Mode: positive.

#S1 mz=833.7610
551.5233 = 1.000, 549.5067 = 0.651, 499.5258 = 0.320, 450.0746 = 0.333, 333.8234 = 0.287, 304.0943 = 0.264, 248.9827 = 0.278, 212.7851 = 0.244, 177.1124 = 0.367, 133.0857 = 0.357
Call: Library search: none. Formula: undetermined. The spectrum may be mixed. Retention 878 s. Collision energy 35.

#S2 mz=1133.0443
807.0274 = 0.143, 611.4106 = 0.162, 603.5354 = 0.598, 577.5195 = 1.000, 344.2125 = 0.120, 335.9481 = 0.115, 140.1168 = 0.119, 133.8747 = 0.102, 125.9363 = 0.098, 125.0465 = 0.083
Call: Ion formula C71H138NO8+; adduct and structure open. This scan alone may not settle the call. Much of the strong signal is not assigned to this ion. Retention 879 s. Collision energy 35.

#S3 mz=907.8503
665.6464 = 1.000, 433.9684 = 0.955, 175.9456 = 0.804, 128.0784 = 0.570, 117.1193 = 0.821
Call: Tentative composition C57H112NO6+. The selected precursor is its M+1 isotope peak. Retention 880 s. Collision energy 35.

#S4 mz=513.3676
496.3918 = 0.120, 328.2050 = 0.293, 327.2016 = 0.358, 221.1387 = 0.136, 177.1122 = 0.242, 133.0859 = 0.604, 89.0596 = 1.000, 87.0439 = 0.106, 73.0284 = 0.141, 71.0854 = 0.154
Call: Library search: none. Formula: undetermined. Small ions: 89.0596 C4H9O2+, 87.0439 C4H7O2+, 73.0284 C3H5O2+, 71.0854 C5H11+. Often a marker: 89.0596 (polyethylene glycol unit); isomers are possible. Retention 882 s. Collision energy 35.

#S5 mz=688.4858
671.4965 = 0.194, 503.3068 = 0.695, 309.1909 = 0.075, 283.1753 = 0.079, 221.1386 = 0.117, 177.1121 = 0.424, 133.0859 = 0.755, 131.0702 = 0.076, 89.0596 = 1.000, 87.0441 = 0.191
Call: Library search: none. Formula: undetermined. Small ions: 131.0702 C6H11O3+, 89.0596 C4H9O2+, 87.0441 C4H7O2+. Often a marker: 89.0596 (polyethylene glycol unit); isomers are possible. The spectrum may be mixed. Retention 883 s. Collision energy 35.

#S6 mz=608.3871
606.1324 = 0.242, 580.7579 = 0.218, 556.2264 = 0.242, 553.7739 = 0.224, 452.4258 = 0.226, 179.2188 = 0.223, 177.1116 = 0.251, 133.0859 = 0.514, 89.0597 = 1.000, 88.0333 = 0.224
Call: Likely HO-PEG13-OH, OCCOCCOCCOCCOCCOCCOCCOCCOCCOCCOCCOCCOCCO (C26H54O14, [M+NH4]+). The spectrum may be mixed. Retention 883 s. Collision energy 35.
Chance of each structure for C26H54O14 [M+NH4]+: HO-PEG13-OH, OCCOCCOCCOCCOCCOCCOCCOCCOCCOCCOCCOCCOCCO: 0.80; not listed: 0.20
Peak formulas, by exact mass: 89.0597 C4H9O2+ (*CCOCCO); 177.1116 C8H17O4+ (*CCOCCOCCOCCO)

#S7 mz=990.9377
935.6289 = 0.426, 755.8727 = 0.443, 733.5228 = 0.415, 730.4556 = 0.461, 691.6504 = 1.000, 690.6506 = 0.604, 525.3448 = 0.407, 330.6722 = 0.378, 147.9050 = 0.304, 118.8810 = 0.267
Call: Tentative composition C63H122NO6+. The selected precursor is its M+2 isotope peak. Retention 886 s. Collision energy 35.

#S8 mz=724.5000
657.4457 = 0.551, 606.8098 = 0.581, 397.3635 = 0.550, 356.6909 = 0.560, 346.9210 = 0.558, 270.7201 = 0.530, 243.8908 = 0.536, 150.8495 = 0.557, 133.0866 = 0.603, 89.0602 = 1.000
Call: Tentative composition C40H70NO10+. Retention 888 s. Collision energy 35.

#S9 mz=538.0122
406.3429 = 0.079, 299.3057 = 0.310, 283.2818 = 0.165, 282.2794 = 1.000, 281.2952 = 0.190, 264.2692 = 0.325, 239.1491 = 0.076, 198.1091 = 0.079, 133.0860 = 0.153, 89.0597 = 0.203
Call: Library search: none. Formula: undetermined. Small ions: 89.0597 C4H9O2+. Often a marker: 89.0597 (polyethylene glycol unit); isomers are possible. Retention 889 s. Collision energy 35.

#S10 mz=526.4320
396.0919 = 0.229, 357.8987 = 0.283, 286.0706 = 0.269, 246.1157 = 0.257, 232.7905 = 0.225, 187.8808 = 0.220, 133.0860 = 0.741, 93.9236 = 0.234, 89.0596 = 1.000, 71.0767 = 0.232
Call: Ion formula C27H60NO8+; adduct and structure open. This scan alone may not settle the call. Much of the strong signal is not assigned to this ion. Retention 890 s. Collision energy 35.

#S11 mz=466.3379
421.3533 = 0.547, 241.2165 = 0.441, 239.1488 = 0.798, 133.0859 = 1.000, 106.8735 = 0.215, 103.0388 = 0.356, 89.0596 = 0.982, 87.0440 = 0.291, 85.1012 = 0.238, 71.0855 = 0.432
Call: Tentative composition C23H48NO8+. This ion alone may not settle the call. Retention 891 s. Collision energy 35.
Peak formulas, by exact mass: 71.0855 C5H11+; 85.1012 C6H13+; 87.0440 C4H7O2+; 89.0596 C4H9O2+; 103.0388 C4H7O3+; 239.1488 C10H23O6+; 241.2165 C15H29O2+

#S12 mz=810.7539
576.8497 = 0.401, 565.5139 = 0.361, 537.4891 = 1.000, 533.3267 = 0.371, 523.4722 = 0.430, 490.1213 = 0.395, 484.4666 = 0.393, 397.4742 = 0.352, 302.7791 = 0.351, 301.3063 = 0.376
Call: Tentative composition C50H100NO6+. Retention 895 s. Collision energy 35.

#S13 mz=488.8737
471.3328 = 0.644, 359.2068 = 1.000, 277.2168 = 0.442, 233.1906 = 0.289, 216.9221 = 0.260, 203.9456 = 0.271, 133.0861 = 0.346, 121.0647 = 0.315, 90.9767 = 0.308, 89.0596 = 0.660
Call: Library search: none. Formula: undetermined. Small ions: 121.0647 C8H9O+, 89.0596 C4H9O2+. Often a marker: 89.0596 (polyethylene glycol unit); isomers are possible. Retention 895 s. Collision energy 35.

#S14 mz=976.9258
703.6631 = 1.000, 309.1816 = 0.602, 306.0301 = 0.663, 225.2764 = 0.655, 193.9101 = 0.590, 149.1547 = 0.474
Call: Tentative composition C62H122NO6+. Much of the strong signal is not assigned to this ion. Retention 898 s. Collision energy 35.

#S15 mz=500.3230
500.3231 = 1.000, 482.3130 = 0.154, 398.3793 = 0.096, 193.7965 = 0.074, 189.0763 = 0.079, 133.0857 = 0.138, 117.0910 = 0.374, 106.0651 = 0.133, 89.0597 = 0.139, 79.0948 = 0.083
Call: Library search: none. Formula: undetermined. Precursor loses H2O to 482.3130. Small ions: 117.0910 C6H13O2+, 106.0651 C7H8N+, 89.0597 C4H9O2+. Often a marker: 89.0597 (polyethylene glycol unit); isomers are possible. Retention 899 s. Collision energy 35.

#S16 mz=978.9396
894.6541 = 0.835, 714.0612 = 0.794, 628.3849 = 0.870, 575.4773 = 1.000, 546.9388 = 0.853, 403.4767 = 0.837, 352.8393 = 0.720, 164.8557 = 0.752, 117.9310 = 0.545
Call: Tentative composition C62H124NO6+. This scan alone may not settle the call. Much of the strong signal is not assigned to this ion. Retention 899 s. Collision energy 35.

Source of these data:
Species: Homo sapiens
MS platform: Obitrap ID-X Tribrid
Decomposition stage: Skeletonised
Method: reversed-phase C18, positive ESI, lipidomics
Time: 834 days post-mortem
Clinical group: deceased body donor
Material: tibial bone
Dataset: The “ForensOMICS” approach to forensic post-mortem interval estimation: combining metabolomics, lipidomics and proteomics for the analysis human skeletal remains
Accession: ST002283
